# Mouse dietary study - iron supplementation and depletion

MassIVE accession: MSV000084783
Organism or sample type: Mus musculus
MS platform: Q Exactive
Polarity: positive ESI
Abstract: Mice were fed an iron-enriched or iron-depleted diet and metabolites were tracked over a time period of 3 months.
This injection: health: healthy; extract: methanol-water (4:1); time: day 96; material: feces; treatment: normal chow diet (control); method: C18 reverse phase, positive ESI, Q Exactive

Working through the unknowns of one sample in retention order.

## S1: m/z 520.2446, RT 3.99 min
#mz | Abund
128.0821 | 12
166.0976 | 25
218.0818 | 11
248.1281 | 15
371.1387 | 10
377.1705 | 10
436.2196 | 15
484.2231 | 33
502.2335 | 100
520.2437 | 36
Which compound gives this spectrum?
Losses from the precursor: 2 H2O to 484.2231. Small ions: 166.0976 C8H12N3O+, 128.0821 C5H10N3O+. No confident formula. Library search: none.

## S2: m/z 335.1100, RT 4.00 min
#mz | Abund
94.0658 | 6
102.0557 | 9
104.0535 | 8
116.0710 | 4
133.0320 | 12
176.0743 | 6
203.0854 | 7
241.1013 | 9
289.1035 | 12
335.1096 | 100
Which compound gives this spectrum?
Small ions: 116.0710 C5H10NO2+, 102.0557 C4H8NO2+, 94.0658 C6H8N+. No confident formula. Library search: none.

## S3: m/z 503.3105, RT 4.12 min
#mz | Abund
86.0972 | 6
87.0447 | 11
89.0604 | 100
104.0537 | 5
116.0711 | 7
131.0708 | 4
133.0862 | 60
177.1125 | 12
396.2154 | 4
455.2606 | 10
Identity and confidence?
Small ions: 133.0862 C6H13O3+, 116.0711 C5H10NO2+, 89.0604 C4H9O2+, 87.0447 C4H7O2+, 86.0972 C5H12N+. Possible markers: 133.0862 (polyethylene glycol unit), 89.0604 (polyethylene glycol unit). No confident formula. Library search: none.

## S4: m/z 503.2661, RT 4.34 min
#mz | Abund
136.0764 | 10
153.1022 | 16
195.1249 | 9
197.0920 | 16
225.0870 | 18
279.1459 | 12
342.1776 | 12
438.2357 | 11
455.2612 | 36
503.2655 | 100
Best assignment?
Small ions: 136.0764 C8H10NO+. Possible markers: 136.0764 (tyrosine immonium). No confident formula. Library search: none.

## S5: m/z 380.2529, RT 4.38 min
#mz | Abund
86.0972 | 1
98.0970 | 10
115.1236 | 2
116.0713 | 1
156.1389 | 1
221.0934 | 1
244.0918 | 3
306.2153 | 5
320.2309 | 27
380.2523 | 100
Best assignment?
Tentative composition C18H35N3NaO4+. This ion alone may not settle the call. Estimated probability 0.70.
Peaks: m/z 86.0972 C5H12N+; m/z 98.0970 C6H12N+; m/z 115.1236 C6H15N2+; m/z 156.1389 C9H18NO+; m/z 306.2153 C15H29N3NaO2+ loss of C3H6O2; m/z 320.2309 C16H31N3NaO2+ loss of C2H4O2; m/z 380.2523 C18H35N3NaO4+ (precursor)

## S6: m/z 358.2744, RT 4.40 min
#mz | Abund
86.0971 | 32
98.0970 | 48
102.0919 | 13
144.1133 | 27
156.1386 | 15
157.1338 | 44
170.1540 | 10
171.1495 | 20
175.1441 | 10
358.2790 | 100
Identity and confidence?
Small ions: 157.1338 C8H17N2O+, 156.1386 C9H18NO+, 144.1133 C6H14N3O+, 102.0919 C5H12NO+, 98.0970 C6H12N+, 86.0971 C5H12N+. Possible markers: 86.0971 (leucine or isoleucine immonium). No confident formula. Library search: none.

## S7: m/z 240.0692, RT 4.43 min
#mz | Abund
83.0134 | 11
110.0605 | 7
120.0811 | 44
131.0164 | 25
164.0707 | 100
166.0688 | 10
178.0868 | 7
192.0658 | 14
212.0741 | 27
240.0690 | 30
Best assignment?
Tentative composition C11H14NO3S+. Estimated probability 0.58.
Ranked candidates for C11H13NO3S [M+H]+: CSCCC1C(=O)OCc2ccc(C=O)n21 10%; not listed 90%
Peaks: m/z 83.0134 C4H3O2+; m/z 110.0605 C6H8NO+; m/z 120.0811 C8H10N+; m/z 131.0164 C5H7O2S+; m/z 164.0707 C9H10NO2+ loss of C2H4OS; m/z 166.0688 C9H12NS+ loss of C2H2O3; m/z 178.0868 C10H12NO2+ loss of CH2OS; m/z 192.0658 C10H10NO3+ loss of CH4S; m/z 212.0741 C10H14NO2S+ loss of CO; m/z 240.0690 C11H14NO3S+ (precursor)

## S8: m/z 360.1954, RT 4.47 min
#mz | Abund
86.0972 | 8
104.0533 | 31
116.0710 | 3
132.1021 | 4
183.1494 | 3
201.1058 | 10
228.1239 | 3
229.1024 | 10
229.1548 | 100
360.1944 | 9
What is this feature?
Tentatively Met-Pro-Ile, CCC(C)C(NC(=O)C1CCCN1C(=O)C(N)CCSC)C(=O)O or a related isomer (C16H29N3O4S, [M+H]+). Estimated probability 0.52.
Ranked candidates for C16H29N3O4S [M+H]+: Met-Pro-Ile, CCC(C)C(NC(=O)C1CCCN1C(=O)C(N)CCSC)C(=O)O 22%; Met-Pro-Leu, CSCCC(N)C(=O)N1CCCC1C(=O)NC(CC(C)C)C(=O)O 17%; not listed 61%
Peaks: m/z 86.0972 C5H12N+; m/z 104.0533 C4H10NS+; m/z 132.1021 C6H14NO2+; m/z 201.1058 C9H17N2OS+; m/z 229.1548 C11H21N2O3+; m/z 360.1944 C16H30N3O4S+ (precursor)
